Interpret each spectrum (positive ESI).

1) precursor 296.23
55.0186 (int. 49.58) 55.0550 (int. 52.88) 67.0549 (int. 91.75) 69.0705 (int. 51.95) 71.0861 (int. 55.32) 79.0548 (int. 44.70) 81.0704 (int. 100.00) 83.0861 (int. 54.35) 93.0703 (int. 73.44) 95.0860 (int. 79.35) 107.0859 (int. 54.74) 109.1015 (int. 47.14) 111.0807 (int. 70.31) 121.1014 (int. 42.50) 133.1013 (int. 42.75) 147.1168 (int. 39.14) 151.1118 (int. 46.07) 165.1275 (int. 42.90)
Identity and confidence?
Composition C18H31O3+; not identified further. The selected precursor is its M+1 isotope peak. Estimated probability 0.95. Retention 3.6 min.

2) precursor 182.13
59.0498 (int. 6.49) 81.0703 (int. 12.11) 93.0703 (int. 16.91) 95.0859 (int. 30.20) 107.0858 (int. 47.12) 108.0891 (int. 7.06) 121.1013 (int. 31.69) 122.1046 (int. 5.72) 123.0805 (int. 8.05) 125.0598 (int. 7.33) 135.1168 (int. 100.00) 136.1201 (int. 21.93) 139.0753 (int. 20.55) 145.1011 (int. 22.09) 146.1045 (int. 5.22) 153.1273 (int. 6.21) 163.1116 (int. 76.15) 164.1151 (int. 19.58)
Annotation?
Fragments with one fitting formula: 125.0598 C7H9O2+, 123.0805 C8H11O+, 107.0858 C8H11+, 95.0859 C7H11+, 93.0703 C7H9+, 81.0703 C6H9+, 59.0498 C3H7O+. Retention 3.7 min.

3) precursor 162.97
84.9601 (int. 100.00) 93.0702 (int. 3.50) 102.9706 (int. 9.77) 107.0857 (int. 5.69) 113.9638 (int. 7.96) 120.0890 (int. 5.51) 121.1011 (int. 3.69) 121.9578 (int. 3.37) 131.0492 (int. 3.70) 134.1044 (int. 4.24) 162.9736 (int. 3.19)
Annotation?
Likely inorganic or metal-containing ion. This scan alone may not settle the call. Estimated probability 0.78. Retention 3.5 min.

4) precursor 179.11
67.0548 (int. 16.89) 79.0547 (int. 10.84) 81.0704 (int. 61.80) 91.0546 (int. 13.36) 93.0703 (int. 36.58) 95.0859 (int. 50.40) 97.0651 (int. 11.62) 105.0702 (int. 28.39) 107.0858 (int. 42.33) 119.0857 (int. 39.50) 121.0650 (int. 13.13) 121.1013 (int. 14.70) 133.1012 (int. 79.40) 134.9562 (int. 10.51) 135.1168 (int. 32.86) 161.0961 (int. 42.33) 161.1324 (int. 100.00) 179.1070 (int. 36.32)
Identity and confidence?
No confident match or formula. Retention 3.6 min.

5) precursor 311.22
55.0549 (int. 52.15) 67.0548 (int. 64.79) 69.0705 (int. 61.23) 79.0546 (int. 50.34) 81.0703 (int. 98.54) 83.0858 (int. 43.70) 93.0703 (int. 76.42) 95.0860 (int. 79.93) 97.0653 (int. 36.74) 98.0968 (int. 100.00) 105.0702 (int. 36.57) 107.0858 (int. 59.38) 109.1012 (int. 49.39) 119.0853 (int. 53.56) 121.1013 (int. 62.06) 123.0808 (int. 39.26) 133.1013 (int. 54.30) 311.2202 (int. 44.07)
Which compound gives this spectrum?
Fragments with one fitting formula: 119.0853 C9H11+, 107.0858 C8H11+, 98.0968 C6H12N+, 95.0860 C7H11+, 93.0703 C7H9+, 81.0703 C6H9+, 69.0705 C5H9+, 67.0548 C5H7+. Retention 3.7 min.

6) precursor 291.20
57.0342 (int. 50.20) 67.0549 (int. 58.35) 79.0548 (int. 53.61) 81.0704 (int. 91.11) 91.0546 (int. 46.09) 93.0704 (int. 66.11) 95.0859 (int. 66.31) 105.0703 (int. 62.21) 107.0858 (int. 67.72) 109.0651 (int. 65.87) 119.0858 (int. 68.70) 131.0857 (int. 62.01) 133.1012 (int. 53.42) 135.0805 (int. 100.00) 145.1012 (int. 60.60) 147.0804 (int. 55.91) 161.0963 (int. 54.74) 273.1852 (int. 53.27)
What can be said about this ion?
Fragments with one fitting formula: 91.0546 C7H7+, 81.0704 C6H9+, 79.0548 C6H7+, 67.0549 C5H7+, 57.0342 C3H5O+. Retention 3.7 min.

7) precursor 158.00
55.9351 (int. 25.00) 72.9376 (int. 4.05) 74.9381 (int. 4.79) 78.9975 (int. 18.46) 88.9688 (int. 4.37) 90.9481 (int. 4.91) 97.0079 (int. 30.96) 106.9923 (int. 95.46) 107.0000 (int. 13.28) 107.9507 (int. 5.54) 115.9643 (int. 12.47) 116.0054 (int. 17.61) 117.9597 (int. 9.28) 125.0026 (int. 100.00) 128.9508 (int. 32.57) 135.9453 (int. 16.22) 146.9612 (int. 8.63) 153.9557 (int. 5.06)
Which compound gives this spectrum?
Likely inorganic or metal-containing ion. Estimated probability 0.80. Retention 3.5 min.

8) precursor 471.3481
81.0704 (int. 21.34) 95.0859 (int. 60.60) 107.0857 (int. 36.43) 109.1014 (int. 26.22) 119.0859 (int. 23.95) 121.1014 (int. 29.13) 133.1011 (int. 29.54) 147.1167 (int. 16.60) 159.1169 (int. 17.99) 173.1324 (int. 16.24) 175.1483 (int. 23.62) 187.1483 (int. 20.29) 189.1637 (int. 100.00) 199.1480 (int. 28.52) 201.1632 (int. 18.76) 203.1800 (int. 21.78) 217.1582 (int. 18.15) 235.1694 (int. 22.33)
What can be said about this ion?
Fragments with one fitting formula: 173.1324 C13H17+, 159.1169 C12H15+, 119.0859 C9H11+, 109.1014 C8H13+, 107.0857 C8H11+, 95.0859 C7H11+, 81.0704 C6H9+. Retention 3.7 min.

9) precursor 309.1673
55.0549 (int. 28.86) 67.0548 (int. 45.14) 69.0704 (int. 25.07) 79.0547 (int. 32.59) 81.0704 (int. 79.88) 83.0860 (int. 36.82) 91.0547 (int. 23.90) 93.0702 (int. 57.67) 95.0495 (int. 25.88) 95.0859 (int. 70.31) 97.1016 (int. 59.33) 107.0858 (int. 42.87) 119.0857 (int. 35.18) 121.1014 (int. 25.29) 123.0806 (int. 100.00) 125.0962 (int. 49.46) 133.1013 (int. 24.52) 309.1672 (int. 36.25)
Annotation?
Fragments with one fitting formula: 125.0962 C8H13O+, 123.0806 C8H11O+, 107.0858 C8H11+, 97.1016 C7H13+, 95.0859 C7H11+, 93.0702 C7H9+, 81.0704 C6H9+, 67.0548 C5H7+. Retention 3.6 min.

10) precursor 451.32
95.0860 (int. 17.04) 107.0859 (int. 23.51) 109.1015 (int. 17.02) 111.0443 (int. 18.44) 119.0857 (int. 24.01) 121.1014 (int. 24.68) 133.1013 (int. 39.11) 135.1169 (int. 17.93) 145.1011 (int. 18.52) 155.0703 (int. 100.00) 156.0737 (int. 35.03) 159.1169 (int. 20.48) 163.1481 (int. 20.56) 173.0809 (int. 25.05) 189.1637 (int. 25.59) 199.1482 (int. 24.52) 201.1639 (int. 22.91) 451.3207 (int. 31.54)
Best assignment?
Fragments with one fitting formula: 163.1481 C12H19+, 159.1169 C12H15+, 145.1011 C11H13+, 119.0857 C9H11+, 111.0443 C6H7O2+, 109.1015 C8H13+, 107.0859 C8H11+, 95.0860 C7H11+. Retention 3.5 min.

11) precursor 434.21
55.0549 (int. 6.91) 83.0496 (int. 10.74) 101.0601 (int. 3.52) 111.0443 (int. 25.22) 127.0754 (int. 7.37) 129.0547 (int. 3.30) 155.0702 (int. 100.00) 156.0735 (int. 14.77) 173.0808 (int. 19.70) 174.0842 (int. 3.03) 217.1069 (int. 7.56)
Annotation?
Tentatively 1,4,7,14,17,20-hexaoxacyclohexacosane-8,13,21,26-tetrone, O=C1CCCCC(=O)OCCOCCOC(=O)CCCCC(=O)OCCOCCO1 (C20H32O10, [M+H]+). The selected precursor is its M+1 isotope peak. Estimated probability 0.60. Retention 3.5 min.

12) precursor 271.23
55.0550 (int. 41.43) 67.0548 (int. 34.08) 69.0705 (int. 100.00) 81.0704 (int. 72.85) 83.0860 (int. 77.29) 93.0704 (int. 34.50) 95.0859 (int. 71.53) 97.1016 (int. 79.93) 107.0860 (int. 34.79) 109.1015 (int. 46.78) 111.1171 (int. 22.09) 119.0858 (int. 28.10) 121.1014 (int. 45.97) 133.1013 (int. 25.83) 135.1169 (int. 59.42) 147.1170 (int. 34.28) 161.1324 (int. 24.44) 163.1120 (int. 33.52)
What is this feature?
Fragments with one fitting formula: 69.0705 C5H9+, 67.0548 C5H7+, 55.0550 C4H7+. Retention 3.7 min.

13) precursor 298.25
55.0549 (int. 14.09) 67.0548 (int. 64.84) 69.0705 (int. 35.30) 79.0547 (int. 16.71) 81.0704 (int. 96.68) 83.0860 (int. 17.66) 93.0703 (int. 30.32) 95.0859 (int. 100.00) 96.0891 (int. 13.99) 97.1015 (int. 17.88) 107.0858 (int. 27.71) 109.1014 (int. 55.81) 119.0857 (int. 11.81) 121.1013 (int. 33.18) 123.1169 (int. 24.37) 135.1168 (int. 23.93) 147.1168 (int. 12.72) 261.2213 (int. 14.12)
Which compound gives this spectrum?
Fragments with one fitting formula: 123.1169 C9H15+, 109.1014 C8H13+, 107.0858 C8H11+, 95.0859 C7H11+, 93.0703 C7H9+, 81.0704 C6H9+, 69.0705 C5H9+, 67.0548 C5H7+. Retention 3.5 min.

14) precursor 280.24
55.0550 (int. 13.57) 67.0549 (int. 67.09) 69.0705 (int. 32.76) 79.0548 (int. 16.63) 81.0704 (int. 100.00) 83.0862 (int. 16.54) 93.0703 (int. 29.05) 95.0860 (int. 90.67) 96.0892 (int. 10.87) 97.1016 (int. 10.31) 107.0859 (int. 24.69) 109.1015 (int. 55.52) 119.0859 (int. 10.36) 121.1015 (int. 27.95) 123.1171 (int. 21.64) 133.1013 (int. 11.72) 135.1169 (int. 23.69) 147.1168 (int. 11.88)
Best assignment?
Fragments with one fitting formula: 123.1171 C9H15+, 109.1015 C8H13+, 107.0859 C8H11+, 95.0860 C7H11+, 93.0703 C7H9+, 81.0704 C6H9+, 69.0705 C5H9+, 67.0549 C5H7+. Retention 3.5 min.

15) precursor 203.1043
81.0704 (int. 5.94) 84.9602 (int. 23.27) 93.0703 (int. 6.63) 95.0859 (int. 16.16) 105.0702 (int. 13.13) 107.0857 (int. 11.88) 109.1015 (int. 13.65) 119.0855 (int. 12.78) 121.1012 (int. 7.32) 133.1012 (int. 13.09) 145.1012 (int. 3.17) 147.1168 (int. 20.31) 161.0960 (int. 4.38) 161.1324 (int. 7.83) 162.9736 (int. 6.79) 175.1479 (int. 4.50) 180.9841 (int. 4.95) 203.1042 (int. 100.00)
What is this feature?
Fragments with one fitting formula: 119.0855 C9H11+, 109.1015 C8H13+, 107.0857 C8H11+, 105.0702 C8H9+, 95.0859 C7H11+, 93.0703 C7H9+, 81.0704 C6H9+. Retention 3.7 min.

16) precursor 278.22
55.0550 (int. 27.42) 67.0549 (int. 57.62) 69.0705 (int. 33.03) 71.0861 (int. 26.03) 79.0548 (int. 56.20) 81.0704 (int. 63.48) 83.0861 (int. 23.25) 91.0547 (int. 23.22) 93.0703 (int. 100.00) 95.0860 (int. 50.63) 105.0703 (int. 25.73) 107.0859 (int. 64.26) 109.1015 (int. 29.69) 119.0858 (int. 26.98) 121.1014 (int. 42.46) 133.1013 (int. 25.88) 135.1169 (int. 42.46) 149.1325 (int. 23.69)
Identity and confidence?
Tentative composition C18H29O2+. The selected precursor is its M+1 isotope peak. Estimated probability 0.54. Retention 3.6 min.

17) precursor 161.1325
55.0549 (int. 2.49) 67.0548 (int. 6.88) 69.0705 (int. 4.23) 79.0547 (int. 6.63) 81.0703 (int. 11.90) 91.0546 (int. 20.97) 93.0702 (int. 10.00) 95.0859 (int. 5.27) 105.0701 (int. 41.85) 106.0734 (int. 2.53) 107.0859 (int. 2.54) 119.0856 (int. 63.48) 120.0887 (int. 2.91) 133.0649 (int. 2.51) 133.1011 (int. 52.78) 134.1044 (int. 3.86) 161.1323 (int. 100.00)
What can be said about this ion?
Fragments with one fitting formula: 119.0856 C9H11+, 105.0701 C8H9+, 95.0859 C7H11+, 93.0702 C7H9+, 91.0546 C7H7+, 81.0703 C6H9+, 79.0547 C6H7+, 67.0548 C5H7+. Retention 3.6 min.

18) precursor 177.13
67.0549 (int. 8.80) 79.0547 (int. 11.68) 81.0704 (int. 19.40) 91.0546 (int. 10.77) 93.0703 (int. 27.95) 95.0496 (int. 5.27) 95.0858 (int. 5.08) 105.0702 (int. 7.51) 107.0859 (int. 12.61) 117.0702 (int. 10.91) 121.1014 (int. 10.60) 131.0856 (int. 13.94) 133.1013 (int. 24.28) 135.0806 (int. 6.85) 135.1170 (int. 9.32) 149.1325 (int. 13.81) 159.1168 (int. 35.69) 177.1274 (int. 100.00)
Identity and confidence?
Fragments with one fitting formula: 67.0549 C5H7+. Retention 3.6 min.

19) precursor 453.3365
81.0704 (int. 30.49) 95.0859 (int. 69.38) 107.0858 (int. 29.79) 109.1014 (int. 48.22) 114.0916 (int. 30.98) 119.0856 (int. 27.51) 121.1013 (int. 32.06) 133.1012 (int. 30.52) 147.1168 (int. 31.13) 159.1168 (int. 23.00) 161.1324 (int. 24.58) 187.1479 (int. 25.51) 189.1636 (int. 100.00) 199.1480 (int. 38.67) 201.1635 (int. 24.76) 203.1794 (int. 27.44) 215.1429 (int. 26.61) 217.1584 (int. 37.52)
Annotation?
Fragments with one fitting formula: 161.1324 C12H17+, 159.1168 C12H15+, 119.0856 C9H11+, 114.0916 C6H12NO+, 109.1014 C8H13+, 107.0858 C8H11+, 95.0859 C7H11+, 81.0704 C6H9+. Retention 3.6 min.

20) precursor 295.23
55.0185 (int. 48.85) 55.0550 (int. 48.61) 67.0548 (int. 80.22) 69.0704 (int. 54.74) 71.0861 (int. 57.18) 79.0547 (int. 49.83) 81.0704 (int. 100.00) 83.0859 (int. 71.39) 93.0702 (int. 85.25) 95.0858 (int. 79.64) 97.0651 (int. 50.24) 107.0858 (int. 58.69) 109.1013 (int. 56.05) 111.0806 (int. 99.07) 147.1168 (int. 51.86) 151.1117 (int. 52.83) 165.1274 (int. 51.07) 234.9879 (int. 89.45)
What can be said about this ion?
Fragments with one fitting formula: 95.0858 C7H11+, 93.0702 C7H9+, 83.0859 C6H11+, 81.0704 C6H9+, 79.0547 C6H7+, 71.0861 C5H11+, 69.0704 C5H9+, 67.0548 C5H7+. Retention 3.5 min.

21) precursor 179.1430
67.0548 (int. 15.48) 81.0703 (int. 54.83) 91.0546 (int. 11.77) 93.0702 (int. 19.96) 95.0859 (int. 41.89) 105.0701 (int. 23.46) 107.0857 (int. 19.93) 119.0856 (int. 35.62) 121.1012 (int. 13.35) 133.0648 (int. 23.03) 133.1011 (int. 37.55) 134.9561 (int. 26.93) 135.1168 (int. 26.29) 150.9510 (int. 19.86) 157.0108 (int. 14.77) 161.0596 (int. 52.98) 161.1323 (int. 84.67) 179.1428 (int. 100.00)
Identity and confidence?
Fragments with one fitting formula: 161.1323 C12H17+, 119.0856 C9H11+, 107.0857 C8H11+, 105.0701 C8H9+, 95.0859 C7H11+, 93.0702 C7H9+, 81.0703 C6H9+, 67.0548 C5H7+. Retention 3.5 min.

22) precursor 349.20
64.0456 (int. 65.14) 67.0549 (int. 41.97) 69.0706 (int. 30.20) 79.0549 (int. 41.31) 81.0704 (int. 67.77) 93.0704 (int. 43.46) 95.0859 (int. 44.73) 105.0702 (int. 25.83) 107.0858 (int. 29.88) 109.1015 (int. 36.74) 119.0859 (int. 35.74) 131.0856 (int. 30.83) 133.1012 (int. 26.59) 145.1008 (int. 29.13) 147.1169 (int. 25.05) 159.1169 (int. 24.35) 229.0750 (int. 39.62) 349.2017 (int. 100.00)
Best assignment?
Fragments with one fitting formula: 131.0856 C10H11+, 119.0859 C9H11+, 109.1015 C8H13+, 95.0859 C7H11+, 93.0704 C7H9+, 81.0704 C6H9+, 79.0549 C6H7+, 67.0549 C5H7+. Retention 3.6 min.

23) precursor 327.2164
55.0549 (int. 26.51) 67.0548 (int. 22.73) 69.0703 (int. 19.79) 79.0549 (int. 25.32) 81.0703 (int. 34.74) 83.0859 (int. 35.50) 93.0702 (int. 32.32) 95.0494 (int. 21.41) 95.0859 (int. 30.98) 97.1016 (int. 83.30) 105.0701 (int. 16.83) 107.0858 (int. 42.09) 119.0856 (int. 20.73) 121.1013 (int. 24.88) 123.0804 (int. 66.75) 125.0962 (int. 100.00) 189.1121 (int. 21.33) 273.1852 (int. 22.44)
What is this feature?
Fragments with one fitting formula: 125.0962 C8H13O+, 123.0804 C8H11O+, 107.0858 C8H11+, 97.1016 C7H13+, 95.0859 C7H11+, 93.0702 C7H9+, 83.0859 C6H11+, 81.0703 C6H9+. Retention 3.6 min.

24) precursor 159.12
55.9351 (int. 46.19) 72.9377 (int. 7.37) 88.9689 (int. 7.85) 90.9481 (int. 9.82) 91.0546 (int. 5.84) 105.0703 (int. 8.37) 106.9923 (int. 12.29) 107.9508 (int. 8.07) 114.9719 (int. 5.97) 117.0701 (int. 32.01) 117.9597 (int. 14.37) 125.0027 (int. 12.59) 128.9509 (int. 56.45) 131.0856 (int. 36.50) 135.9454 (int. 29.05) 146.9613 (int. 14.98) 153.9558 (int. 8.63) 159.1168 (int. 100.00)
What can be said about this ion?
Not annotated. Retention 3.6 min.

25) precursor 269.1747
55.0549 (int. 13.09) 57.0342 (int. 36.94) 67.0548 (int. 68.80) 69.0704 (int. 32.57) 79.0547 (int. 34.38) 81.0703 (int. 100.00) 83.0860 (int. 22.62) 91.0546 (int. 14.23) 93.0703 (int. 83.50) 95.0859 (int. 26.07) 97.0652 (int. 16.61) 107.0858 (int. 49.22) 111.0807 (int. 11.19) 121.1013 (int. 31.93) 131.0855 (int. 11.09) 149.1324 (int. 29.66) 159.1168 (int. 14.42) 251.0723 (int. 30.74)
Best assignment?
Fragments with one fitting formula: 149.1324 C11H17+, 107.0858 C8H11+, 93.0703 C7H9+, 81.0703 C6H9+, 79.0547 C6H7+, 69.0704 C5H9+, 67.0548 C5H7+, 57.0342 C3H5O+. Retention 3.6 min.

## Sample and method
Source: Euphorbiaceae
MS platform: Q-Exactive Plus
Preparation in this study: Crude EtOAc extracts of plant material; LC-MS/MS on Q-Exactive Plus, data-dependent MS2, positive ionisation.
Method: Q-Exactive Plus, ddMS2, positive mode
Setting: New Caledonia
Extract: ethyl acetate
Material: plant crude extract
Data set: New Caledonian Euphorbiaceae part2
Accession: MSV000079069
